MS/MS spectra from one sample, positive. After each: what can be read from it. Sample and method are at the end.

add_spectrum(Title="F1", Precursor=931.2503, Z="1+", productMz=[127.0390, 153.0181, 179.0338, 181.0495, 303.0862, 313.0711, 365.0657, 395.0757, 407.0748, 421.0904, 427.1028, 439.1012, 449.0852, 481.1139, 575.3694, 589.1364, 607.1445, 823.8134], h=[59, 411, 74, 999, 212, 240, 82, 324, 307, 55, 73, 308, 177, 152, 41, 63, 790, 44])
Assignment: Tentative composition C43H47O23+. Confidence 0.78. RT 4.7 min.
Fragment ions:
  607.1445 C31H27O13+
  589.1364 C31H25O12+
  481.1139 C25H21O10+
  449.0852 C24H17O9+
  439.1012 C23H19O9+
  427.1028 C22H19O9+
  421.0904 C23H17O8+
  407.0748 C22H15O8+
  395.0757 C21H15O8+
  365.0657 C20H13O7+
  313.0711 C17H13O6+
  303.0862 C16H15O6+
  181.0495 C9H9O4+
  179.0338 C9H7O4+
  153.0181 C7H5O4+
  127.0390 C6H7O3+

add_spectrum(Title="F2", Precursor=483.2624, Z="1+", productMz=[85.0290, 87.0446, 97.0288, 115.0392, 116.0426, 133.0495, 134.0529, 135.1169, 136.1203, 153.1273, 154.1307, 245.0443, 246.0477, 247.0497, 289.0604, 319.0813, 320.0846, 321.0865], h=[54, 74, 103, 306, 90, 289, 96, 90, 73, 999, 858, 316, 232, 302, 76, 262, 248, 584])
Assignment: Ion formula C21H40NO11+; adduct and structure open. What was isolated is the M+1 isotope of that ion. RT 4.5 min.

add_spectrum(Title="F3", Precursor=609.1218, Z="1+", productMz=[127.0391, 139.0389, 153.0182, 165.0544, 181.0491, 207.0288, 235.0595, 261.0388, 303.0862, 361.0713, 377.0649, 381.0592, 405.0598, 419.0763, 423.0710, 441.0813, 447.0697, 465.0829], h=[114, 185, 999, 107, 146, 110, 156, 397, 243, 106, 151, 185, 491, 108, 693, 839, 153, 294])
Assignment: C30H25O14+; most likely C30H24O14 as [M+H]+. No structure assigned. Confidence 0.90. RT 4.6 min.
Fragment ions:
  465.0829 C24H17O10+
  447.0697 C24H15O9+
  441.0813 C22H17O10+
  423.0710 C22H15O9+
  419.0763 C23H15O8+
  405.0598 C22H13O8+
  381.0592 C20H13O8+
  377.0649 C21H13O7+
  361.0713 C21H13O6+
  303.0862 C16H15O6+
  261.0388 C13H9O6+
  235.0595 C12H11O5+
  207.0288 C10H7O5+
  181.0491 C9H9O4+
  165.0544 C9H9O3+
  153.0182 C7H5O4+
  139.0389 C7H7O3+
  127.0391 C6H7O3+
Structure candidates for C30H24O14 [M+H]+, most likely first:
  0.07 O=C1C(O)=C2c3c(C4Oc5cc(O)cc(O)c5CC4O)cc(O)c(O)c3OC23CC1(O)OC1Cc2c(O)cc(O)cc2OC13
  0.04 Oc1cc(O)c2c(c1)OC1(c3cc(O)c(O)c(O)c3)Oc3cc4c(c(O)c3C2C1O)CC(O)C(c1cc(O)c(O)c(O)c1)O4
  0.89 none of these

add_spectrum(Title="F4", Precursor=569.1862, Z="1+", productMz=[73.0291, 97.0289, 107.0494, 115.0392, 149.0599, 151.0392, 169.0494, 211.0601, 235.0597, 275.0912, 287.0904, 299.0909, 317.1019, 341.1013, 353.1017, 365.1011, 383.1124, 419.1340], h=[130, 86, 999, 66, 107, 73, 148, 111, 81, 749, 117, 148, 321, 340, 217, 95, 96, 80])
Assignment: Tentatively O=C(CCc1ccc(O)cc1)c1c(O)cc(O)cc1OC1OC(CO)C(O)C(O)C1OC1OCC(O)C(O)C1O or a related isomer (C26H32O14, [M+H]+). Confidence 0.51. RT 4.7 min.
Fragment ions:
  419.1340 C21H23O9+
  341.1013 C19H17O6+
  317.1019 C17H17O6+
  299.0909 C17H15O5+
  287.0904 C16H15O5+
  275.0912 C15H15O5+
  235.0597 C12H11O5+
  211.0601 C10H11O5+
  169.0494 C8H9O4+
  151.0392 C8H7O3+
  149.0599 C9H9O2+
  115.0392 C5H7O3+
  107.0494 C7H7O+
  97.0289 C5H5O2+
  73.0291 C3H5O2+

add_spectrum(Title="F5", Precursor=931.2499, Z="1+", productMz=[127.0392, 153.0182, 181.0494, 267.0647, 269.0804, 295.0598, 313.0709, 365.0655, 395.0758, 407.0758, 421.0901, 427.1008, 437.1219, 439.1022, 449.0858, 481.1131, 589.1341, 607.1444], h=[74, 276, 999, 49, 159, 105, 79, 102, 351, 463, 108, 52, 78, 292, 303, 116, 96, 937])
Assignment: Tentative composition C43H47O23+. Confidence 0.78. RT 4.6 min.
Fragment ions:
  607.1444 C31H27O13+
  589.1341 C31H25O12+
  481.1131 C25H21O10+
  449.0858 C24H17O9+
  439.1022 C23H19O9+
  437.1219 C24H21O8+
  427.1008 C22H19O9+
  421.0901 C23H17O8+
  407.0758 C22H15O8+
  395.0758 C21H15O8+
  365.0655 C20H13O7+
  313.0709 C17H13O6+
  295.0598 C17H11O5+
  269.0804 C16H13O4+
  267.0647 C16H11O4+
  181.0494 C9H9O4+
  153.0182 C7H5O4+
  127.0392 C6H7O3+

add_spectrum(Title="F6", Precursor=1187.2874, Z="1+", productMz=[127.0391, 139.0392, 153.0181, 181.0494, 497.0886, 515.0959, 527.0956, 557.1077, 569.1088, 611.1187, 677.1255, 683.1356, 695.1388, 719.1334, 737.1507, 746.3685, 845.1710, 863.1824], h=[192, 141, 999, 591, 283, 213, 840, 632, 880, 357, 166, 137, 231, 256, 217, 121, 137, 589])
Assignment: Tentative composition C57H55O28+. Confidence 0.52. RT 4.6 min.
Fragment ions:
  863.1824 C45H35O18+
  845.1710 C45H33O17+
  683.1356 C18H35O27+
  677.1255 C19H33O26+
  515.0959 C28H19O10+
  497.0886 C28H17O9+
  181.0494 C9H9O4+
  153.0181 C7H5O4+
  139.0392 C7H7O3+
  127.0391 C6H7O3+

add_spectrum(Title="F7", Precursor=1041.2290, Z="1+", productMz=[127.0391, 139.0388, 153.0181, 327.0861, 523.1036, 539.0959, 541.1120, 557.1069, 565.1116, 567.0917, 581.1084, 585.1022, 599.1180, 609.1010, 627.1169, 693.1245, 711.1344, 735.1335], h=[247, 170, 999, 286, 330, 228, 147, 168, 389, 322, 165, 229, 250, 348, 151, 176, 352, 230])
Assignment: C51H45O24+; most likely C51H44O24 as [M+H]+. No structure assigned. Confidence 0.82. RT 4.6 min.
Fragment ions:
  735.1335 C39H27O15+
  711.1344 C37H27O15+
  693.1245 C37H25O14+
  609.1010 C33H21O12+
  599.1180 C32H23O12+
  585.1022 C31H21O12+
  581.1084 C32H21O11+
  327.0861 C18H15O6+
  153.0181 C7H5O4+
  139.0388 C7H7O3+
  127.0391 C6H7O3+

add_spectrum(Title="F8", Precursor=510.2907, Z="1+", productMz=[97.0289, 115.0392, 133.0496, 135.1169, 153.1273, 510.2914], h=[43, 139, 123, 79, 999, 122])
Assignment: Tentative composition C23H44NO11+. Confidence 0.61. RT 4.6 min.
Fragment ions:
  510.2914 C23H44NO11+ (precursor)
  153.1273 C10H17O+
  135.1169 C10H15+
  133.0496 C5H9O4+
  115.0392 C5H7O3+
  97.0289 C5H5O2+

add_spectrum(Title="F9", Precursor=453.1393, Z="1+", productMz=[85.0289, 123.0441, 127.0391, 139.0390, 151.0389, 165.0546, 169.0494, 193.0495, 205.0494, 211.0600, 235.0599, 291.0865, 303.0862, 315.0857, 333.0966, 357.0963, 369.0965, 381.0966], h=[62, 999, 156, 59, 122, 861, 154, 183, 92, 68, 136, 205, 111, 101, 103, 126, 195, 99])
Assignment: [M+H]+ of C21H24O11; probably Aspalathin, O=C(CCc1ccc(O)c(O)c1)c1c(O)cc(O)c(C2OC(CO)C(O)C(O)C2O)c1O or a near isomer. Confidence 0.77. RT 4.8 min.
Fragment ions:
  381.0966 C21H17O7+
  369.0965 C20H17O7+
  357.0963 C19H17O7+
  333.0966 C17H17O7+
  315.0857 C17H15O6+
  303.0862 C16H15O6+
  291.0865 C15H15O6+
  235.0599 C12H11O5+
  211.0600 C10H11O5+
  205.0494 C11H9O4+
  193.0495 C10H9O4+
  169.0494 C8H9O4+
  165.0546 C9H9O3+
  151.0389 C8H7O3+
  139.0390 C7H7O3+
  127.0391 C6H7O3+
  123.0441 C7H7O2+
  85.0289 C4H5O2+
Structure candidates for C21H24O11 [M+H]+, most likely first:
  0.22 Aspalathin, O=C(CCc1ccc(O)c(O)c1)c1c(O)cc(O)c(C2OC(CO)C(O)C(O)C2O)c1O
  0.78 none of these

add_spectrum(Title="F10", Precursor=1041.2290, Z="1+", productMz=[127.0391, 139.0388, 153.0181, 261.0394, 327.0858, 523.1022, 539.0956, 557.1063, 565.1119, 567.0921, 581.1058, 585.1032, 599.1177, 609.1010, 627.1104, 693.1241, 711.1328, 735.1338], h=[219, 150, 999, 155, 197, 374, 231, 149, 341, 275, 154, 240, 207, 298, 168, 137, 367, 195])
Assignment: C51H45O24+; most likely C51H44O24 as [M+H]+. No structure assigned. Confidence 0.82. RT 4.6 min.
Fragment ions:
  735.1338 C39H27O15+
  711.1328 C37H27O15+
  693.1241 C37H25O14+
  609.1010 C33H21O12+
  599.1177 C32H23O12+
  585.1032 C31H21O12+
  327.0858 C18H15O6+
  261.0394 C13H9O6+
  153.0181 C7H5O4+
  139.0388 C7H7O3+
  127.0391 C6H7O3+

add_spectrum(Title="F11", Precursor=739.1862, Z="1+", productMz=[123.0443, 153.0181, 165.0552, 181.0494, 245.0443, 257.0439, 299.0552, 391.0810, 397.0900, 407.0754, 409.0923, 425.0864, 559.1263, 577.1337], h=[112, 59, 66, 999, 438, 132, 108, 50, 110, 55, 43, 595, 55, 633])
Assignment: C36H35O17+; most likely C36H34O17 as [M+H]+. No structure assigned. Class: Flavonoids. Confidence 0.83. RT 4.7 min.
Fragment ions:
  577.1337 C30H25O12+
  559.1263 C30H23O11+
  425.0864 C22H17O9+
  409.0923 C22H17O8+
  407.0754 C22H15O8+
  391.0810 C22H15O7+
  299.0552 C16H11O6+
  257.0439 C14H9O5+
  245.0443 C13H9O5+
  181.0494 C9H9O4+
  165.0552 C9H9O3+
  153.0181 C7H5O4+
  123.0443 C7H7O2+

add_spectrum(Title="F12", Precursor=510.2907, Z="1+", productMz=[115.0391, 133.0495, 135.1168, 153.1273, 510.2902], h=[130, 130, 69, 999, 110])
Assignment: Tentative composition C23H44NO11+. Confidence 0.61. RT 4.5 min.
Fragment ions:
  510.2902 C23H44NO11+ (precursor)
  153.1273 C10H17O+
  135.1168 C10H15+
  133.0495 C5H9O4+
  115.0391 C5H7O3+

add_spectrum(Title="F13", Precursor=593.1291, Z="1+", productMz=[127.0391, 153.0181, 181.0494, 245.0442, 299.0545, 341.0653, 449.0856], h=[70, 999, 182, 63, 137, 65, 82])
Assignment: Tentative composition C30H25O13+. Confidence 0.86. RT 4.7 min.
Fragment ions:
  449.0856 C24H17O9+
  341.0653 C18H13O7+
  299.0545 C16H11O6+
  245.0442 C13H9O5+
  181.0494 C9H9O4+
  153.0181 C7H5O4+
  127.0391 C6H7O3+

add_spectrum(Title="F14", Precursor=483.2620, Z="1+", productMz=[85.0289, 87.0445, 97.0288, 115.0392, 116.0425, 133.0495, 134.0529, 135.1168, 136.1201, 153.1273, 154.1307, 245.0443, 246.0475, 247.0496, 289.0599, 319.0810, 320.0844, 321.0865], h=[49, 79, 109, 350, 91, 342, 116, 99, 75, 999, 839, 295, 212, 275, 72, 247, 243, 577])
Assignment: Tentative composition C21H40NO11+. What was isolated is the M+1 isotope of that ion. RT 4.5 min.

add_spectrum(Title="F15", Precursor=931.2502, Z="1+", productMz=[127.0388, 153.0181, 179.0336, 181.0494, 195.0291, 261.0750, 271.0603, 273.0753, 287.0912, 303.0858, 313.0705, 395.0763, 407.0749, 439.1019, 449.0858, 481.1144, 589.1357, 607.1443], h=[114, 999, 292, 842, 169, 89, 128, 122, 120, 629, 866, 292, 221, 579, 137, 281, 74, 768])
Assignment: Tentative composition C43H47O23+. Confidence 0.78. RT 4.7 min.
Fragment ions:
  607.1443 C31H27O13+
  589.1357 C31H25O12+
  481.1144 C25H21O10+
  449.0858 C24H17O9+
  439.1019 C23H19O9+
  407.0749 C22H15O8+
  395.0763 C21H15O8+
  313.0705 C17H13O6+
  303.0858 C16H15O6+
  287.0912 C16H15O5+
  273.0753 C15H13O5+
  271.0603 C15H11O5+
  261.0750 C14H13O5+
  195.0291 C9H7O5+
  181.0494 C9H9O4+
  179.0336 C9H7O4+
  153.0181 C7H5O4+
  127.0388 C6H7O3+

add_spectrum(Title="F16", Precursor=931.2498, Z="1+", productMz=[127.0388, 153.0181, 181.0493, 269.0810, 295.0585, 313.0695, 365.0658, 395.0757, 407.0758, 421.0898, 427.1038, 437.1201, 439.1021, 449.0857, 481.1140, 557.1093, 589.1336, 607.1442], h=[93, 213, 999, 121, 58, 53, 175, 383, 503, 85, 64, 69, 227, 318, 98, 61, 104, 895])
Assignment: Tentative composition C43H47O23+. Confidence 0.78. RT 4.7 min.
Fragment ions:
  607.1442 C31H27O13+
  589.1336 C31H25O12+
  557.1093 C30H21O11+
  481.1140 C25H21O10+
  449.0857 C24H17O9+
  439.1021 C23H19O9+
  427.1038 C22H19O9+
  407.0758 C22H15O8+
  395.0757 C21H15O8+
  365.0658 C20H13O7+
  313.0695 C17H13O6+
  269.0810 C16H13O4+
  181.0493 C9H9O4+
  153.0181 C7H5O4+
  127.0388 C6H7O3+

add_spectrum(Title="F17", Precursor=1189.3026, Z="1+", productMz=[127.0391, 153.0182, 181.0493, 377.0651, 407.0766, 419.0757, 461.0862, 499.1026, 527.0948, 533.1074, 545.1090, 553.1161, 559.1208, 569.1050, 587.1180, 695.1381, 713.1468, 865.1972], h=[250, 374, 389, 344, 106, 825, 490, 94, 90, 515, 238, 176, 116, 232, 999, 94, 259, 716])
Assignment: Mass differences fit C12H20O10 to 865.1972. Low-mass fragments fit 127.0391 C6H7O3+. RT 4.7 min.

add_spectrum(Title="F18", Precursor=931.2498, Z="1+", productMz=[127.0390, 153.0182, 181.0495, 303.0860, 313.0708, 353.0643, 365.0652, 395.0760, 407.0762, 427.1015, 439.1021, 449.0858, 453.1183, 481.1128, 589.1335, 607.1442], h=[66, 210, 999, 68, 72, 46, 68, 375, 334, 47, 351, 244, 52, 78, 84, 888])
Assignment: Tentative composition C43H47O23+. Confidence 0.78. RT 4.7 min.
Fragment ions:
  607.1442 C31H27O13+
  589.1335 C31H25O12+
  481.1128 C25H21O10+
  453.1183 C24H21O9+
  449.0858 C24H17O9+
  439.1021 C23H19O9+
  427.1015 C22H19O9+
  407.0762 C22H15O8+
  395.0760 C21H15O8+
  365.0652 C20H13O7+
  353.0643 C19H13O7+
  313.0708 C17H13O6+
  303.0860 C16H15O6+
  181.0495 C9H9O4+
  153.0182 C7H5O4+
  127.0390 C6H7O3+

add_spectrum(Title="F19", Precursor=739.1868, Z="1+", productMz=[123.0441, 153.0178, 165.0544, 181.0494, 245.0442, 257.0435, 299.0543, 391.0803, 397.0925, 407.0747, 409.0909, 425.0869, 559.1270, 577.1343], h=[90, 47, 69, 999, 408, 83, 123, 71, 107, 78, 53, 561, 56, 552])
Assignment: C36H35O17+; most likely C36H34O17 as [M+H]+. No structure assigned. Class: Flavonoids. Confidence 0.83. RT 4.7 min.
Fragment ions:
  577.1343 C30H25O12+
  425.0869 C22H17O9+
  409.0909 C22H17O8+
  407.0747 C22H15O8+
  397.0925 C21H17O8+
  391.0803 C22H15O7+
  299.0543 C16H11O6+
  257.0435 C14H9O5+
  245.0442 C13H9O5+
  181.0494 C9H9O4+
  165.0544 C9H9O3+
  153.0178 C7H5O4+
  123.0441 C7H7O2+

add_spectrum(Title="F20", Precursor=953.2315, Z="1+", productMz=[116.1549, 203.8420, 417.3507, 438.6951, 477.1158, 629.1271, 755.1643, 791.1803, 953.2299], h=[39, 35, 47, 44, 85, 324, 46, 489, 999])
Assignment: Tentative composition C43H46NaO23+. Another ion of the same compound would help confirm this. Confidence 0.76. RT 4.7 min.
Fragment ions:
  953.2299 C43H46NaO23+ (precursor)
  791.1803 C37H36NaO18+
  629.1271 C31H26NaO13+
  477.1158 C24H22NaO9+

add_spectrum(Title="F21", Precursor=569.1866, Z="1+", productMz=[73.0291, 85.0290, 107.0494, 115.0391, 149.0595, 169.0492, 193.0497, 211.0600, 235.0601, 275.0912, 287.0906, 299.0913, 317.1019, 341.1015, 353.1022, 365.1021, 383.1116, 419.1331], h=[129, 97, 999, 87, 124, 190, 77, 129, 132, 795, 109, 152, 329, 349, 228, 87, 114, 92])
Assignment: Tentatively O=C(CCc1ccc(O)cc1)c1c(O)cc(O)cc1OC1OC(CO)C(O)C(O)C1OC1OCC(O)C(O)C1O or a related isomer (C26H32O14, [M+H]+). Confidence 0.51. RT 4.7 min.
Fragment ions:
  419.1331 C21H23O9+
  341.1015 C19H17O6+
  317.1019 C17H17O6+
  299.0913 C17H15O5+
  287.0906 C16H15O5+
  275.0912 C15H15O5+
  235.0601 C12H11O5+
  211.0600 C10H11O5+
  193.0497 C10H9O4+
  169.0492 C8H9O4+
  149.0595 C9H9O2+
  115.0391 C5H7O3+
  107.0494 C7H7O+
  85.0290 C4H5O2+
  73.0291 C3H5O2+

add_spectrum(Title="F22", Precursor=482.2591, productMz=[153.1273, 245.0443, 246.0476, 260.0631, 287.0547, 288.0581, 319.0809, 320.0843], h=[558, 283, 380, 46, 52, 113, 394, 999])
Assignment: C21H40NO11+; most likely C21H36O11 as [M+NH4]+. No structure assigned. Much of the strong signal is not assigned to this ion. RT 4.6 min.

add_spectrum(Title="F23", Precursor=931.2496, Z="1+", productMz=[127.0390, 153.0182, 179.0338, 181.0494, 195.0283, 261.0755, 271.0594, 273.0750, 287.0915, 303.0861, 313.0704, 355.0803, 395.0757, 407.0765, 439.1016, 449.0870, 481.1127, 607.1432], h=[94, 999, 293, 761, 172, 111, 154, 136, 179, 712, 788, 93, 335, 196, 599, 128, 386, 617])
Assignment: Tentative composition C43H47O23+. Confidence 0.78. RT 4.7 min.
Fragment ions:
  607.1432 C31H27O13+
  481.1127 C25H21O10+
  449.0870 C24H17O9+
  439.1016 C23H19O9+
  407.0765 C22H15O8+
  395.0757 C21H15O8+
  355.0803 C19H15O7+
  313.0704 C17H13O6+
  303.0861 C16H15O6+
  287.0915 C16H15O5+
  273.0750 C15H13O5+
  271.0594 C15H11O5+
  261.0755 C14H13O5+
  195.0283 C9H7O5+
  181.0494 C9H9O4+
  179.0338 C9H7O4+
  153.0182 C7H5O4+
  127.0390 C6H7O3+

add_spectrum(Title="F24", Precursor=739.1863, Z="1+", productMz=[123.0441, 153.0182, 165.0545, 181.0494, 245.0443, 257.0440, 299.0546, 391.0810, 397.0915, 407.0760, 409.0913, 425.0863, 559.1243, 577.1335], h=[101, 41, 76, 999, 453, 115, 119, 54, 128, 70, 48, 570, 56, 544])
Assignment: C36H35O17+; most likely C36H34O17 as [M+H]+. No structure assigned. Class: Flavonoids. Confidence 0.83. RT 4.6 min.
Fragment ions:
  577.1335 C30H25O12+
  559.1243 C30H23O11+
  425.0863 C22H17O9+
  409.0913 C22H17O8+
  407.0760 C22H15O8+
  397.0915 C21H17O8+
  391.0810 C22H15O7+
  299.0546 C16H11O6+
  257.0440 C14H9O5+
  245.0443 C13H9O5+
  181.0494 C9H9O4+
  165.0545 C9H9O3+
  153.0182 C7H5O4+
  123.0441 C7H7O2+

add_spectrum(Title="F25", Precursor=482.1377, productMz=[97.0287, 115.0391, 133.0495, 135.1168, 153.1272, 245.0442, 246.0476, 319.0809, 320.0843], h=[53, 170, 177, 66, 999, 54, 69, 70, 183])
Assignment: C22H25O12+; most likely C22H24O12 as [M+H]+. No structure assigned. What was isolated is the M+1 isotope of that ion. Confidence 0.86. RT 4.5 min.

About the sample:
Organism or sample type: Malus domestica
Instrument: Orbitrap Fusion
Study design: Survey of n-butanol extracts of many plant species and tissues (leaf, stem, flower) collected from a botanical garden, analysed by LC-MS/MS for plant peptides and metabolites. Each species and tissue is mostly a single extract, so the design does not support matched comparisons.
Setting: botanical garden, adult live plants
Material: stem
Project: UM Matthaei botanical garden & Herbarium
